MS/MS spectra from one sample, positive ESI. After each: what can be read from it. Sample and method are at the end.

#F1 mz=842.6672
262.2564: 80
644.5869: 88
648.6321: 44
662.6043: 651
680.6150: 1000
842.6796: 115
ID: A weak lead: HexCer 42:2;O4, C48H91NO10, [M+H]+. It comes off at 708 s.
Fragment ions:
- 644.5869 C38H78NO6+
- 648.6321 C42H82NO3+
- 662.6043 C42H80NO4+
- 680.6150 C42H82NO5+
- 842.6796 C48H92NO10+ (precursor)

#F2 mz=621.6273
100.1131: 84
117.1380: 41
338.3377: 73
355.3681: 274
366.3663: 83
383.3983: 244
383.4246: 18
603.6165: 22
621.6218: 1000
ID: Candidate ion formulas, none certain: C40H81N2O2+ 0.52. The first would be C40H80N2O2 as [M+H]+. Assuming C40H81N2O2+: assigned ions: 603.6165 C40H79N2O+, 383.4246 C26H55O+, 383.3983 C24H51N2O+, 355.3681 C22H47N2O+, 117.1380 C6H17N2+, 100.1131 C6H14N+. It comes off at 709 s.

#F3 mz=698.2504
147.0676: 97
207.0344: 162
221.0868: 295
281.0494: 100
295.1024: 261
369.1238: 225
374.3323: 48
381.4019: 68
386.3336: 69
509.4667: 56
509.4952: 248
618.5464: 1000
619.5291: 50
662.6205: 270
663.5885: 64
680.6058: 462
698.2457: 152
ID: Likely siloxane background ion. This scan alone may not settle the call. It comes off at 709 s.

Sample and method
Source given for the study: unidentified soil organisms
Acquired on: TripleTOF 5600
Material: soil
Method: positive mode, TripleTOF 5600
Title: Nitrogen deposition soil samples
